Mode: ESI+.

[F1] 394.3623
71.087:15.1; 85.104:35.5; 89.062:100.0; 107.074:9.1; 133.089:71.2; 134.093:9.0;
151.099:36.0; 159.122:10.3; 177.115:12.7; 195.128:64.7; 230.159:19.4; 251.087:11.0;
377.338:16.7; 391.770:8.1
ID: Losses from the precursor: NH3 to 377.338. Low-mass fragments fit 71.087 C5H11+. Retention time: 7.5 min.

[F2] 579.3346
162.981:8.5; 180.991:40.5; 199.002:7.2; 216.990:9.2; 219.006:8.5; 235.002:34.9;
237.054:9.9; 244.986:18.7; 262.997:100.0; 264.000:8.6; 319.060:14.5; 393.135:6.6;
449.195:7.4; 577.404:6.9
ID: Best ion formula, uncertain: C28H52O10P+. This ion alone may not settle the call. Retention time: 8.2 min.

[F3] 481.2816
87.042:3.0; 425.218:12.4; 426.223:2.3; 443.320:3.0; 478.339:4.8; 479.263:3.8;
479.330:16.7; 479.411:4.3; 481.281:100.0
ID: Best ion formula, uncertain: C32H37N2O2+. This scan alone may not settle the call. Retention time: 8.2 min.

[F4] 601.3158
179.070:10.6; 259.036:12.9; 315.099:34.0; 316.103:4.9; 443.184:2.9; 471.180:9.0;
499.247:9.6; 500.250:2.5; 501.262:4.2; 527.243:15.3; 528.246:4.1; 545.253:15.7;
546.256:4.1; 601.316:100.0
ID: Likely formula C28H51O10P ([M+Na]+, ion C28H51NaO10P+). This scan alone may not settle the call. Retention time: 8.2 min.
Fragment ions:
- 601.316 C28H51NaO10P+ (precursor)
- 545.253 C24H43NaO10P+ loss of C4H8
- 527.243 C24H41NaO9P+ loss of C4H10O
- 471.180 C20H33NaO9P+
- 443.184 C19H33NaO8P+

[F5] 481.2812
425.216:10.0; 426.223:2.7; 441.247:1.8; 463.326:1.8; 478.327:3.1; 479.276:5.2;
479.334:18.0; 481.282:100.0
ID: Best ion formula, uncertain: C32H37N2O2+. This scan alone may not settle the call. Retention time: 8.2 min.

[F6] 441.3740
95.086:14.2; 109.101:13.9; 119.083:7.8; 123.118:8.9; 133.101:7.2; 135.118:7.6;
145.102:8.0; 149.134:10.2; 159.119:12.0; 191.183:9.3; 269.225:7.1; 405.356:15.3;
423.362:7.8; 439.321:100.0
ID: The ion is C30H49O2+. This scan alone may not settle the call. Retention time: 8.4 min.

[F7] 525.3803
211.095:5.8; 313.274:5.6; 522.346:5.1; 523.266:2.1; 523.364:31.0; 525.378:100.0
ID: Likely formula C28H54O7 ([M+Na]+, ion C28H54NaO7+). Retention time: 8.5 min.

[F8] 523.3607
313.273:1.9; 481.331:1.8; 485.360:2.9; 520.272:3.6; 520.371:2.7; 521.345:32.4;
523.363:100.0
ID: Best ion formula, uncertain: C28H52NaO7+. This scan alone may not settle the call. Retention time: 8.6 min.

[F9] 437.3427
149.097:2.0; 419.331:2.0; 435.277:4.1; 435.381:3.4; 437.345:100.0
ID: Best ion formula, uncertain: C30H45O2+. Retention time: 8.9 min.

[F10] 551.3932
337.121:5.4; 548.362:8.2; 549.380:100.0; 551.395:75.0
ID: Best ion formula, uncertain: C30H56NaO7+. This scan alone may not settle the call. Retention time: 9.2 min.

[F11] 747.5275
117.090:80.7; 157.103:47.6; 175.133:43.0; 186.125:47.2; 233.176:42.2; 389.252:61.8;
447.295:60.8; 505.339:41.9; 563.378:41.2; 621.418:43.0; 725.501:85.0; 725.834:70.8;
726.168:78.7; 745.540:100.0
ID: Unassigned. Retention time: 9.2 min.

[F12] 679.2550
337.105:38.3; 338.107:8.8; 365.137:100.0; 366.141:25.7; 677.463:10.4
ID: Tentative formulas, best first: C40H39O10+ (score 0.19, explains 77%). Retention time: 9.3 min.

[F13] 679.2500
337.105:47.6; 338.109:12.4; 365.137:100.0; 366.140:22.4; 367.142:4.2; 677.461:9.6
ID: Tentative formulas, best first: C29H43O18+ (score 0.10, explains 76%). Retention time: 9.3 min.

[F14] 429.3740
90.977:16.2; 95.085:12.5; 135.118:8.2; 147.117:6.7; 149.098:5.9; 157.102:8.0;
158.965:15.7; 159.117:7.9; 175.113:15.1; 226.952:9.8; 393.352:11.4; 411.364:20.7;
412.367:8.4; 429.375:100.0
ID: Likely formula C29H48O2 ([M+H]+, ion C29H49O2+). Likely class: Steroids and steroid derivatives. Retention time: 9.4 min.
Ranked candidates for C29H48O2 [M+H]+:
- CCC(CCC(C)C1CCC2C3C(=O)C=C4CC(O)CCC4(C)C3CCC12C)C(C)C: 0.38
- 6alpha-hydroxystigmast-4-en-3-one, CCC(CCC(C)C1CCC2C3CC(O)C4=CC(=O)CCC4(C)C3CCC12C)C(C)C: 0.09
- CCC(CCC(C)C1CCC2C3C(C=O)=C4CC(O)CCC4(C)C3CCC12C)C(C)C: 0.08
- CC(=O)C1C=C2CC(O)CCC2(C)C2CCC3(C)C(C(C)CCCC(C)C)CCC3C12: 0.04
- something else: 0.41
Fragment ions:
- 429.375 C29H49O2+ (precursor)
- 411.364 C29H47O+ loss of H2O
- 393.352 C29H45+ loss of 2 H2O
- 175.113 C12H15O+
- 159.117 C12H15+
- 157.102 C12H13+
- 149.098 C10H13O+
- 147.117 C11H15+
- 135.118 C10H15+
- 95.085 C7H11+

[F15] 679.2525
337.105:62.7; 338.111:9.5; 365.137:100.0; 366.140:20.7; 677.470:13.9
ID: Tentative formulas, best first: C40H39O10+ (score 0.14, explains 79%). Retention time: 9.5 min.

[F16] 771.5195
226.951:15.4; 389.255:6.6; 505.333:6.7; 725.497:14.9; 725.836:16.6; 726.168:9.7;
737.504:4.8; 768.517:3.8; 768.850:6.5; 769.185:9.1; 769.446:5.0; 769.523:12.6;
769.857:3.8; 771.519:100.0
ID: Not annotated. Retention time: 9.7 min.

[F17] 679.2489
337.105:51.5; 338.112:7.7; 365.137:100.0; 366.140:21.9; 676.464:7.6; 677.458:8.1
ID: Tentative formulas, best first: C29H43O18+ (score 0.23, explains 69%). Retention time: 9.9 min.

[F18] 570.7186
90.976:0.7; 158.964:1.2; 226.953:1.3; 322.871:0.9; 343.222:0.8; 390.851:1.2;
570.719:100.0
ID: Likely inorganic or metal-containing ion. This scan alone may not settle the call. Retention time: 10.0 min.

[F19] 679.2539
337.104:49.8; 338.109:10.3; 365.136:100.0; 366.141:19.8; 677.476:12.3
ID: Tentative formulas, best first: C40H39O10+ (score 0.34, explains 70%). Retention time: 10.0 min.

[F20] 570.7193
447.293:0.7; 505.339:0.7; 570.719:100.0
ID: Likely inorganic or metal-containing ion. This scan alone may not settle the call. Retention time: 10.1 min.

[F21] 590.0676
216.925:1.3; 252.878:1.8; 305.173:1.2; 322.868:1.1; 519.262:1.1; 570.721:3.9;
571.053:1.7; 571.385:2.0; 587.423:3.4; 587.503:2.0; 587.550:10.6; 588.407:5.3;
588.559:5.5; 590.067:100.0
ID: Likely inorganic or metal-containing ion. This scan alone may not settle the call. Retention time: 10.2 min.

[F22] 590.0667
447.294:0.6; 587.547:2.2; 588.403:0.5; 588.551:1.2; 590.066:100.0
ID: Likely inorganic or metal-containing ion. This scan alone may not settle the call. Retention time: 10.2 min.

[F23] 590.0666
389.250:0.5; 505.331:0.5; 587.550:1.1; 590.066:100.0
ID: Likely inorganic or metal-containing ion. This scan alone may not settle the call. Retention time: 10.2 min.

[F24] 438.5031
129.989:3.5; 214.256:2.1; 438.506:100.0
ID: The ion is C30H64N+. This scan alone may not settle the call. Retention time: 10.3 min.

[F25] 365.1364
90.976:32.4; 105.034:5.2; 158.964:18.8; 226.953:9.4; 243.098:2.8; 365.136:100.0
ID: Best ion formula, uncertain: C20H22NaO5+. This scan alone may not settle the call. Retention time: 10.4 min.

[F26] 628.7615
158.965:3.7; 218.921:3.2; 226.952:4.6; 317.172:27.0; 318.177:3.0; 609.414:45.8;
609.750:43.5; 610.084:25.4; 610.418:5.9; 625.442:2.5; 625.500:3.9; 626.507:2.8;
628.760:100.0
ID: Likely inorganic or metal-containing ion. This scan alone may not settle the call. Retention time: 10.6 min.

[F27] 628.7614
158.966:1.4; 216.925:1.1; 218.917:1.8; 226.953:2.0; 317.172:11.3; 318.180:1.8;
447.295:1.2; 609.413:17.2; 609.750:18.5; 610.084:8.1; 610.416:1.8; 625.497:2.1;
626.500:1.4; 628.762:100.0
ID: Likely inorganic or metal-containing ion. This scan alone may not settle the call. Retention time: 10.6 min.

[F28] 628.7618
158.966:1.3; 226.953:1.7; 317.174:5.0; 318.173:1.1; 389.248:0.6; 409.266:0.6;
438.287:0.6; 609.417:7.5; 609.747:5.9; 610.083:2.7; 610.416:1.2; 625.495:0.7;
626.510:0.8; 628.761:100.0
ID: Likely inorganic or metal-containing ion. This scan alone may not settle the call. Retention time: 10.6 min.

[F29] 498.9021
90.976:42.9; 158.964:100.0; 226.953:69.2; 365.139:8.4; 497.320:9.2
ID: Reads as salt cluster ion (C7H3O10F6Na6+). Retention time: 10.8 min.

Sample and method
Species: Homo sapiens
Mass spectrometer: impact
Study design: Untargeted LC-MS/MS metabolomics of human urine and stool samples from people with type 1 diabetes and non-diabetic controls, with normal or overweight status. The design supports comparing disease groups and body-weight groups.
Sample metadata: method: C18 RP-UHPLC, positive mode, Bruker Maxis Impact
Title: SEED - Disease-associated microbial species, for disease diagnosis and preventionof Type I diabetes
Accession: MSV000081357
